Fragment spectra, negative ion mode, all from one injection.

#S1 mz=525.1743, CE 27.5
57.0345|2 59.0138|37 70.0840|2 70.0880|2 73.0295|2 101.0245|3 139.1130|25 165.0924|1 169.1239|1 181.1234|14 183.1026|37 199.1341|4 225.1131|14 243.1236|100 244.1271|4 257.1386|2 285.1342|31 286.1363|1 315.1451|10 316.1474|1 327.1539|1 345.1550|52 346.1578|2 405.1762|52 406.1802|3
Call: Low-mass fragments fit 139.1130 C9H15O-, 59.0138 C2H3O2-.

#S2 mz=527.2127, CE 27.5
57.0345|58[C3H5O-] 59.0138|100[C2H3O2-] 71.0138|53[C3H3O2-] 73.0295|38[C3H5O2-] 83.0138|8[C4H3O2-] 85.0295|9[C4H5O2-] 87.0086|4[C3H3O3-] 89.0244|51[C3H5O3-] 99.0451|45[C5H7O2-] 101.0244|65[C4H5O3-] 113.0244|31[C5H5O3-] 119.0349|25[C4H7O4-] 123.0453|20[C7H7O2-] 125.0244|28[C6H5O3-] 131.0352|6[C5H7O4-] 137.0972|13[C9H13O-] 143.0350|12[C6H7O4-] 149.0456|10[C5H9O5-] 161.0456|47[C6H9O5-] 179.0560|53[C6H11O6-] 203.1076|14[C13H15O2-] 221.0666|9[C8H13O7-] 221.1184|5[C13H17O3-] 263.0766|12 323.0979|22 383.1713|9[C19H27O8-] 429.1754|4 527.2141|38[C25H35O12- precursor]
Call: Tentative composition C25H35O12-.

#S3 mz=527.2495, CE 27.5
57.0345|4[C3H5O-] 59.0138|22[C2H3O2-] 61.9883|4 69.0345|1 71.0138|6[C3H3O2-] 73.0295|2 83.0502|12[C5H7O-] 85.0295|2 99.0452|3 101.0246|2 103.0037|100[C3H3O4-] 123.0086|2 124.0166|12[C6H4O3-•] 125.0247|3 139.0401|8[C7H7O3-] 139.1130|5[C9H15O-] 179.1079|2 181.1234|2 183.1026|8[C10H15O3-] 203.1071|3 225.1128|3 243.1236|11 285.1328|3 345.1552|4 351.2181|8[C20H31O5-] 393.2280|2 405.1759|4 527.2424|13
Call: Tentative composition C26H39O11-.

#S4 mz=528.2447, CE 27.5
57.0344|3 59.0138|100[C2H3O2-] 60.0171|2 61.9883|8 71.0138|9[C3H3O2-] 73.0292|6[C3H5O2-] 75.0087|2 83.0140|3 85.0296|3 89.0246|3 95.0139|1 96.0455|4[C5H6NO-] 99.0454|2 101.0245|6[C4H5O3-] 103.0037|19[C3H3O4-] 104.0071|2 105.0192|2 113.0248|4[C5H5O3-] 161.0453|3 207.1390|3 209.1179|6 225.1496|8[C13H21O3-] 227.1288|39[C12H19O4-] 269.1394|3 287.1500|7[C14H23O6-] 452.1815|2 510.2342|10 528.2449|94[C25H38NO11- precursor]
Call: Tentative composition C25H38NO11-.

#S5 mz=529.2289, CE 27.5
57.0345|82[C3H5O-] 59.0138|92[C2H3O2-] 61.9883|6 71.0138|31[C3H3O2-] 73.0295|15[C3H5O2-] 83.0139|6[C4H3O2-] 85.0294|24[C4H5O2-] 87.0087|10[C3H3O3-] 89.0245|15[C3H5O3-] 99.0452|100[C5H7O2-] 101.0244|46[C4H5O3-] 113.0245|16[C5H5O3-] 119.0351|5[C4H7O4-] 123.0453|8[C7H7O2-] 125.0245|57[C6H5O3-] 137.0975|15[C9H13O-] 143.0349|6[C6H7O4-] 161.0455|23[C6H9O5-] 179.1077|5[C11H15O2-] 187.1130|6[C13H15O-] 205.1234|66[C13H17O2-] 223.1339|9[C13H19O3-] 247.1335|9 259.1338|5 277.1441|6 349.1640|11 367.1760|17 409.1859|6
Call: Tentatively CC1=CC(=O)CC(C)(C)C1(O)C=CC(C)OC1OC(COC(=O)CC(C)(O)CC(=O)O)C(O)C(O)C1O or a related isomer (C25H38O12, [M-H]-).
Structure candidates for C25H38O12 [M-H]-, most likely first: 19% CC1=CC(=O)CC(C)(C)C1(O)C=CC(C)OC1OC(COC(=O)CC(C)(O)CC(=O)O)C(O)C(O)C1O | 3% CC1=CC(=O)CC(C)(C)C1(O)C=CC(C)OC1OC(CO)C(O)C(OC(=O)CC(C)(O)CC(=O)O)C1O (in silico) | 78% something else

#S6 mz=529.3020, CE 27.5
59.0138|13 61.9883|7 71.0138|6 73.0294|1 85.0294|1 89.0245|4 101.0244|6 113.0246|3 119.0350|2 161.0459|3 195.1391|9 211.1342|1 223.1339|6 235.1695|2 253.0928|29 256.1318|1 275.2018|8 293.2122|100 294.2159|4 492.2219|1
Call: Ion formula C27H45O10-; adduct and structure open.

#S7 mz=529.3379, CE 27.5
59.0138|100[C2H3O2-] 61.9883|6 71.0138|7[C3H3O2-] 73.0294|2 83.0142|1 85.0294|3 89.0244|2 99.0088|1 101.0244|4 113.0245|4[C5H5O3-] 161.0454|3 293.2112|3 469.3166|4 487.3283|3
Call: Ion C28H49O9-, likely [M-H]- of C28H50O9; structure open.

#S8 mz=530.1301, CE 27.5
58.0297|3 59.0139|9[C2H3O2-] 61.9883|18 71.0138|27[C3H3O2-] 72.9930|2 73.0295|3 85.0295|4[C4H5O2-] 88.9878|2 89.0245|7[C3H5O3-] 101.0245|6[C4H5O3-] 113.0241|3 115.0037|29[C4H3O4-] 119.0503|51[C8H7O-] 128.0359|6[C5H6NO3-] 133.0143|100[C4H5O5-] 147.0453|5[C9H7O2-] 149.0605|15[C9H9O2-] 161.0458|3 163.0401|90[C9H7O3-] 164.0438|2 164.0714|14[C9H10NO2-] 165.0191|4 205.1231|3 206.0824|20[C11H12NO3-] 239.0923|2 279.0498|7 344.0774|5 369.1550|5
Call: Tentative composition C25H24NO12-.

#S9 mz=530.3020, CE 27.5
61.9882|1 78.9591|19 152.9956|3 168.0431|2 224.0692|9[C7H15NO5P-] 242.0800|2 255.2328|100[C16H31O2-] 256.2362|5 480.3095|71 481.3136|5
Call: Likely the lipid LPC 16:0 (C24H50NO7P, [M+Cl]-).

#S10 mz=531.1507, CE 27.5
61.9883|6 63.0240|10[C5H3-] 65.0032|6[C4HO-] 71.0139|2 83.0139|10[C4H3O2-] 89.0247|1 95.0139|2 103.0038|1 107.0139|20 123.0087|1 123.0452|1 132.0215|2 151.0037|47 163.0043|3 164.0119|3 169.0142|6[C7H5O5-] 185.0605|2 205.0144|1 213.0561|2[C13H9O3-] 227.0353|1 229.0506|3[C13H9O4-] 241.0502|3 255.0296|2 257.0456|13[C14H9O5-] 284.0326|35[C15H8O6-•] 285.0403|54 286.0430|2 531.1508|100[C26H27O12- precursor]
Call: Ion formula C26H27O12-; adduct and structure open. Likely class: Flavonoids.

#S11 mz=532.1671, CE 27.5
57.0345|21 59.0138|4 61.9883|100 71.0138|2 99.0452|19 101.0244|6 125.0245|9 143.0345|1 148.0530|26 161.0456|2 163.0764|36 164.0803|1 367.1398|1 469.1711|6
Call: Low-mass fragments fit 125.0245 C6H5O3-, 101.0244 C4H5O3-, 99.0452 C5H7O2-, 57.0345 C3H5O-.

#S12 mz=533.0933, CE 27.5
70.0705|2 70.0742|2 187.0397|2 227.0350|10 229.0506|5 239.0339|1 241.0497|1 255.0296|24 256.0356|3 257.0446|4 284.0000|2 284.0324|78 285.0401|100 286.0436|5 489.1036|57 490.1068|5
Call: Ion formula C24H21O14-; adduct and structure open.

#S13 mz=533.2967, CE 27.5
57.0345|5[C3H5O-] 59.0138|19[C2H3O2-] 61.9883|5 71.0138|16[C3H3O2-] 73.0295|4[C3H5O2-] 75.0087|2 85.0296|5[C4H5O2-] 89.0245|8[C3H5O3-] 99.0087|3 99.0451|3 101.0244|9[C4H5O3-] 103.0038|100[C3H3O4-] 113.0244|3 121.0296|14[C7H5O2-] 125.0245|3 149.0456|3 149.0607|5[C9H9O2-] 161.0460|2 163.0763|3 227.0350|3 255.0298|6 284.0326|7 285.0403|11 357.2643|19 401.2536|4 489.1036|6 497.2756|2 533.2962|41[C26H45O11- precursor]
Call: Tentative composition C26H45O11-.

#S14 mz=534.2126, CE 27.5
57.0345|3 58.0297|5[C2H4NO-] 59.0138|3 61.9883|5 74.0247|11[C2H4NO2-] 86.0248|4[C3H4NO2-] 87.0563|2 99.0456|2 99.0563|8[C4H7N2O-] 101.0719|2 102.0563|3 128.0354|32[C5H6NO3-] 135.0559|2 141.0670|2 143.0462|38[C5H7N2O3-] 146.0460|4 153.0673|3 160.0073|10[C5H6NO3S-] 167.0462|4 177.0339|4 179.0462|8[C8H7N2O3-] 210.0880|8 254.0781|7 272.0886|16[C16H16O2S-•] 288.0658|7 306.0764|100 307.0798|4 534.2102|7[C22H36N3O10S- precursor]
Call: Ion C22H36N3O10S-, likely [M-H]- of C22H37N3O10S; structure open. Likely class: Carboxylic acids and derivatives.

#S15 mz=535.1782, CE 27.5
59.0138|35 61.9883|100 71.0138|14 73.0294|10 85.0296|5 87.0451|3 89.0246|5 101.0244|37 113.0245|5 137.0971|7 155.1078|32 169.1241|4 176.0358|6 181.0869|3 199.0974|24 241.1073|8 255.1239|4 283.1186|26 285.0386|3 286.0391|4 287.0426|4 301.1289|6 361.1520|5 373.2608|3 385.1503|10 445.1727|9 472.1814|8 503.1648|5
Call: Low-mass fragments fit 155.1078 C9H15O2-, 101.0244 C4H5O3-, 89.0246 C3H5O3-, 73.0294 C3H5O2-, 71.0138 C3H3O2-, 59.0138 C2H3O2-.

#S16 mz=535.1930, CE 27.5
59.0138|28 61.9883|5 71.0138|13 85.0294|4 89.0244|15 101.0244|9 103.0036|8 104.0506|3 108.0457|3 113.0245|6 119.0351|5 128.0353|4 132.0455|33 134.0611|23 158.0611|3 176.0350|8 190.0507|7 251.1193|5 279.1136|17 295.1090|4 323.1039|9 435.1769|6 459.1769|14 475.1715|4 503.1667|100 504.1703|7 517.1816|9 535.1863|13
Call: Ion C25H31N2O11-, likely [M-H]- of C25H32N2O11; structure open.

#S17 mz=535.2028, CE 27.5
55.0187|4[C3H3O-] 57.0345|15[C3H5O-] 59.0138|95[C2H3O2-] 71.0138|14[C3H3O2-] 73.0294|11[C3H5O2-] 82.9541|7 85.0295|75[C4H5O2-] 87.0086|7[C3H3O3-] 97.0295|5[C5H5O2-] 99.0087|5[C4H3O3-] 101.0245|8[C4H5O3-] 129.0194|29[C5H5O4-] 139.1129|46[C9H15O-] 147.0300|28[C5H7O5-] 181.1233|21[C11H17O2-] 183.1025|65[C10H15O3-] 199.1334|5 225.1133|23[C12H17O4-] 243.1235|100 285.1342|33 315.1443|7 345.1553|35 405.1757|20 461.2021|14 473.2025|71 474.2052|5 491.2141|20[C22H35O12- (loss of CO2)] 535.2021|34[C23H35O14- precursor]
Call: Tentative composition C23H35O14-.

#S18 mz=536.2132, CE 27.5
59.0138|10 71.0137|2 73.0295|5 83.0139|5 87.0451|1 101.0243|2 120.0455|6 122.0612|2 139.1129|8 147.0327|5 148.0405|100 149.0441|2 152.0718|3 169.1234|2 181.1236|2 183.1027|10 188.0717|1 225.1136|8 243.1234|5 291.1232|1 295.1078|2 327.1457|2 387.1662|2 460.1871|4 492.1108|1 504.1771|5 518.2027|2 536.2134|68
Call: Low-mass fragments fit 148.0405 C8H6NO2-, 139.1129 C9H15O-, 120.0455 C7H6NO-, 73.0295 C3H5O2-, 59.0138 C2H3O2-.

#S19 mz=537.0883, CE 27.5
59.0137|12[C2H3O2-] 60.9931|17[CHO3-] 61.9883|3 71.0138|6[C3H3O2-] 73.0294|2 85.0296|1 88.9880|100[C2HO4-] 89.0244|13[C3H5O3-] 99.0089|2 101.0245|7[C4H5O3-] 103.0037|2 113.0244|2 119.0350|1 131.0351|2 135.0450|1 149.0455|13[C5H9O5-] 161.0454|1 165.0193|2 191.0556|2 221.0667|2 227.0348|3 251.0773|2 255.0299|4 284.0328|5 285.0402|1 293.0884|1 311.0988|3 447.0927|10
Call: Tentative composition C23H21O15-.

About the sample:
Study organism: Sedum alfredii
Mass spectrometer: Q Exactive
Project: Reference metabolome of Sedum alfredii, several tissues, redundant spectra removed
